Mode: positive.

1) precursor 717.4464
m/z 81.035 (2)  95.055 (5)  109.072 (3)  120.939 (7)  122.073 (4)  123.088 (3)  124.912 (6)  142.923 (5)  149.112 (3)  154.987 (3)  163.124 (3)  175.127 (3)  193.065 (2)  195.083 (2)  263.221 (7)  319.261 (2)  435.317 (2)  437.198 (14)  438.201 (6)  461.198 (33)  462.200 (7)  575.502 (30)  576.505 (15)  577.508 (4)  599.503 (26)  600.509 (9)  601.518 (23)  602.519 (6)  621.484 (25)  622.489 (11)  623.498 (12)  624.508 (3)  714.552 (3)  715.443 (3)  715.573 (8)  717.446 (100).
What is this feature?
Ion formula probably C39H67NaO8P+. A better scan would help confirm this. RT = 8.1 min

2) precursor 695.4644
m/z 81.037 (4)  95.055 (5)  107.057 (2)  109.071 (5)  111.091 (3)  120.938 (21)  122.069 (3)  123.090 (6)  137.105 (4)  149.106 (3)  163.125 (3)  175.127 (3)  239.222 (7)  245.210 (2)  249.131 (3)  263.224 (4)  321.157 (2)  383.373 (2)  415.214 (4)  433.227 (5)  439.214 (5)  440.227 (3)  573.489 (2)  575.502 (85)(C35H68NaO4+)  576.506 (44)  577.511 (14)  595.476 (3)  597.485 (100)(C37H66NaO4+ (H3PO4 lost))  598.490 (45)  599.492 (8)  600.484 (2)  692.496 (2)  692.615 (16)  693.467 (3)  693.619 (11)  695.464 (54)(C37H69NaO8P+ precursor).
Annotation?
Likely the lipid PA 34:2 (C37H69O8P, [M+Na]+). RT = 8.1 min

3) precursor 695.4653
m/z 81.037 (3)  91.023 (3)  95.055 (8)  109.074 (8)  120.939 (35)  122.069 (2)  123.091 (5)  124.094 (3)  125.107 (2)  133.076 (2)  137.106 (2)  151.123 (4)  163.123 (3)  239.223 (7)  240.223 (2)  263.223 (7)(C14H31O4+)  337.261 (5)  415.214 (4)  433.223 (5)  439.211 (6)  440.223 (3)  493.320 (3)  575.502 (90)(C35H68NaO4+)  576.506 (39)  577.513 (12)  578.505 (3)  597.484 (100)(C37H66NaO4+ (H3PO4 lost))  598.489 (43)  599.500 (14)(C37H68NaO4+ (HO4P lost))  600.492 (3)  692.520 (4)  692.619 (26)  693.483 (3)  693.516 (5)  693.613 (13)  695.463 (45)(C37H69NaO8P+ precursor).
Identity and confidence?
Likely the lipid PA 34:2 (C37H69O8P, [M+Na]+). RT = 8.1 min

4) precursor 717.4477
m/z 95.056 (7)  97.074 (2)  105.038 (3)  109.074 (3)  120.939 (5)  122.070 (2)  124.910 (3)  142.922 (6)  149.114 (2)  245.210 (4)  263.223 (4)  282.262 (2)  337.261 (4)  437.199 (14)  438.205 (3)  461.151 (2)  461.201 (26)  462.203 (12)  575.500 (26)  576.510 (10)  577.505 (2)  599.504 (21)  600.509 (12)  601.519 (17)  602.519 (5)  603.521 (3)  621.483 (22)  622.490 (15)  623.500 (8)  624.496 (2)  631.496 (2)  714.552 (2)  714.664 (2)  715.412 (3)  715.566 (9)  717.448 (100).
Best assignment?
Ion formula probably C39H67NaO8P+. A better scan would help confirm this. RT = 8.1 min

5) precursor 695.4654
m/z 71.051 (2)  81.036 (2)  85.069 (3)  95.054 (8)  97.070 (3)  105.040 (3)  109.074 (6)  120.939 (25)  122.070 (2)  123.087 (3)  133.082 (3)  137.107 (5)  149.106 (3)  239.219 (3)  263.222 (7)(C14H31O4+)  334.247 (2)  337.269 (3)  433.228 (7)  439.218 (3)  457.228 (3)  575.503 (86)(C35H68NaO4+)  576.504 (38)  577.511 (14)  578.520 (3)  597.483 (100)(C37H66NaO4+ (H3PO4 lost))  598.490 (46)  599.500 (9)(C37H68NaO4+ (HO4P lost))  600.508 (3)  615.491 (3)  616.504 (2)  692.428 (2)  692.616 (31)  693.445 (5)  693.559 (4)  693.622 (16)  695.465 (53)(C37H69NaO8P+ precursor).
Identity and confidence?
Likely the lipid PA 34:2 (C37H69O8P, [M+Na]+). RT = 8.2 min

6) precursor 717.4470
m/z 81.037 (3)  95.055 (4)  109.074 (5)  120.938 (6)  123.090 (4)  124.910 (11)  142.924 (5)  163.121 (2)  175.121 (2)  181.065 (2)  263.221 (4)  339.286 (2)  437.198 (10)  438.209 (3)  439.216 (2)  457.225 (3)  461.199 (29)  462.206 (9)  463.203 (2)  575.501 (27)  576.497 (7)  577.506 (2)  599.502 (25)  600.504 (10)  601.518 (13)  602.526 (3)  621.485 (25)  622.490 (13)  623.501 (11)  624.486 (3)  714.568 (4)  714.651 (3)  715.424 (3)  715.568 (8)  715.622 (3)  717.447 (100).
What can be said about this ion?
Ion formula probably C39H67NaO8P+. A better scan would help confirm this. RT = 8.2 min

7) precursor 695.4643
m/z 81.037 (2)  95.057 (4)  109.073 (6)  120.939 (25)  123.089 (5)  135.089 (2)  137.033 (2)  161.109 (3)  163.124 (3)  176.973 (4)  184.955 (2)  189.144 (3)  239.220 (4)  245.209 (5)  263.222 (11)(C14H31O4+)  433.225 (2)  439.215 (3)  440.222 (2)  575.501 (86)(C35H68NaO4+)  576.507 (33)  577.510 (14)  595.472 (2)  597.484 (100)(C37H66NaO4+ (H3PO4 lost))  598.489 (49)  599.494 (14)  600.496 (3)  601.536 (2)  615.496 (5)(C37H68NaO5+ (HPO3 lost))  639.490 (6)  692.455 (2)  692.612 (21)  693.427 (2)  693.464 (3)  693.515 (3)  693.617 (14)  695.464 (44)(C37H69NaO8P+ precursor).
Identity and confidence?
Likely the lipid PA 34:2 (C37H69O8P, [M+Na]+). RT = 8.2 min

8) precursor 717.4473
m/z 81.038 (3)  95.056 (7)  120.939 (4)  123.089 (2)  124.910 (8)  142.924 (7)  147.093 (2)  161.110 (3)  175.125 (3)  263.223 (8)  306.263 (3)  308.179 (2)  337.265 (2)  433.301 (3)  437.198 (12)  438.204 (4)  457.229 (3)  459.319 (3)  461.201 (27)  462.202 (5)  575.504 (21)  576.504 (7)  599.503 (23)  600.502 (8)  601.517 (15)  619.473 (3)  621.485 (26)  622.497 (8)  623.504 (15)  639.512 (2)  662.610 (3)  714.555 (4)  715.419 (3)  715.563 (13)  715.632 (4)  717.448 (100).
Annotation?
Ion formula probably C39H67NaO8P+. A better scan would help confirm this. RT = 8.2 min

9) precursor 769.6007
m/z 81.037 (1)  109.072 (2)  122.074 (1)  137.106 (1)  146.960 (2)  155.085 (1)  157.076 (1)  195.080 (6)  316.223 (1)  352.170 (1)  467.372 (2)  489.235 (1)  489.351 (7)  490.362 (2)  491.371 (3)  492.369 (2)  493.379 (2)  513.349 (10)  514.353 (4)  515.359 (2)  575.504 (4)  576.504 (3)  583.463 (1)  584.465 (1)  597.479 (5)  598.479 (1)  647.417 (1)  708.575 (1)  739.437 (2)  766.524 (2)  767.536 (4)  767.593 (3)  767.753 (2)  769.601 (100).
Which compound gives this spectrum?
Small ions: 157.076 C10H9N2+, 155.085 C12H11+. RT = 8.3 min

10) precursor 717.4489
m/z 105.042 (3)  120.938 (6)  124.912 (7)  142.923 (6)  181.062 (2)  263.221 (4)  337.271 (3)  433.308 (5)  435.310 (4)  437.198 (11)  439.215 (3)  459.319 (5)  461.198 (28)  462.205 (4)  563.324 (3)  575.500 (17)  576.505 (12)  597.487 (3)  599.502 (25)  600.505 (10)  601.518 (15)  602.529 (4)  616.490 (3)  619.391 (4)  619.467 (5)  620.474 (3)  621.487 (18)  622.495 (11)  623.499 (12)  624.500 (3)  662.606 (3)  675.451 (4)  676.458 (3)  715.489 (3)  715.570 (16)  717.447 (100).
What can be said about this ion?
Ion formula probably C39H67NaO8P+. A better scan would help confirm this. RT = 8.3 min

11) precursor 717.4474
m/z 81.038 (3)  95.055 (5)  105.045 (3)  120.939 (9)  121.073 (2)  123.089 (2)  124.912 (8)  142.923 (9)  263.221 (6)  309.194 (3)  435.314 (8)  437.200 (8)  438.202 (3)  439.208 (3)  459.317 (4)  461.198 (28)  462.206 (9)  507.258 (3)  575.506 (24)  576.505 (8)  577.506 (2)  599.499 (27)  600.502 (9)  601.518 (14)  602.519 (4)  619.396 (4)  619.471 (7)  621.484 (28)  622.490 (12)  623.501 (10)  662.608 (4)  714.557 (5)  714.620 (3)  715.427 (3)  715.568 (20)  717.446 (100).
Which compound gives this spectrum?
Ion formula probably C39H67NaO8P+. A better scan would help confirm this. RT = 8.3 min

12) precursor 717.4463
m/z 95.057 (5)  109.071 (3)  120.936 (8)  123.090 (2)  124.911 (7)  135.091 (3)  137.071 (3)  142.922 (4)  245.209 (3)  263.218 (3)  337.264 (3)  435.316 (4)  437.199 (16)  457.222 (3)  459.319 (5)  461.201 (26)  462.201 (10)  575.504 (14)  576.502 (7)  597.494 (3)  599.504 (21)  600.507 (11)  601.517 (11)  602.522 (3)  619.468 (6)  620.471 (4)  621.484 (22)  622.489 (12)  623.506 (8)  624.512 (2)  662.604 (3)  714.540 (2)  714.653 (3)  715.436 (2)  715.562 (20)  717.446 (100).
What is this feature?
Ion formula probably C39H67NaO8P+. A better scan would help confirm this. RT = 8.4 min

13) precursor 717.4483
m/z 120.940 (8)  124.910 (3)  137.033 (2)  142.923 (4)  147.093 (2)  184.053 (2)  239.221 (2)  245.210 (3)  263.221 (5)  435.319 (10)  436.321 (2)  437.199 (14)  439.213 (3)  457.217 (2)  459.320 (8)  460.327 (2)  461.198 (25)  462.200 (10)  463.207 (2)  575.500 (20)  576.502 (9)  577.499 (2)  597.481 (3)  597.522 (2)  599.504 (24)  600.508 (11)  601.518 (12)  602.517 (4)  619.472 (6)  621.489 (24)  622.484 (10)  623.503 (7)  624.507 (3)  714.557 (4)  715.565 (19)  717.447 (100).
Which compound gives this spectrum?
Ion formula probably C39H67NaO8P+. A better scan would help confirm this. RT = 8.4 min

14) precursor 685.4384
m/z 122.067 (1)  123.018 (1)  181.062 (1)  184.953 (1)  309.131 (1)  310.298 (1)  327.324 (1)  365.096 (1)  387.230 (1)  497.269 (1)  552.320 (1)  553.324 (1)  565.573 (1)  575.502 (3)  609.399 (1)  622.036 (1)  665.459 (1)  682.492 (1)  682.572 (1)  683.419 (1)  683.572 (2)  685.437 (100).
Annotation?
Ion formula probably C42H63NaO4P+. Another ion of the same compound would help confirm this. RT = 8.4 min

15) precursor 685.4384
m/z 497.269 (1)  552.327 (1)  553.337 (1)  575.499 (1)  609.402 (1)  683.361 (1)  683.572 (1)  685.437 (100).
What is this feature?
Ion formula probably C42H63NaO4P+. Another ion of the same compound would help confirm this. RT = 8.4 min

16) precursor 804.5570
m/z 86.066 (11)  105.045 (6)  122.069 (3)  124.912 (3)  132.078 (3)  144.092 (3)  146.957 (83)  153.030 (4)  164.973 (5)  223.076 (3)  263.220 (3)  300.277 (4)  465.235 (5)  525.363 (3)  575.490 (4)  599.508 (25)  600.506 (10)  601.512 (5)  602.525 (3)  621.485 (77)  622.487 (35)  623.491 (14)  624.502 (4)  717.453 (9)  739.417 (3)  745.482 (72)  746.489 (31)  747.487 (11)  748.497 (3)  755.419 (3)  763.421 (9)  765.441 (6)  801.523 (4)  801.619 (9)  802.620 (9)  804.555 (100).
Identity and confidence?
Losses from the precursor: C3H9N to 745.482. Small ions: 105.045 C6H5N2+. RT = 8.6 min

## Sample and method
Organism: Clitocybe nebularis
Instrument: impact HD
This injection: setting: wild collected, mushroom festival, rural; extract: methanol; material: mushroom fruiting body tissue
Dataset: Mount Pisgah Mushrooms 2019 Samples
MassIVE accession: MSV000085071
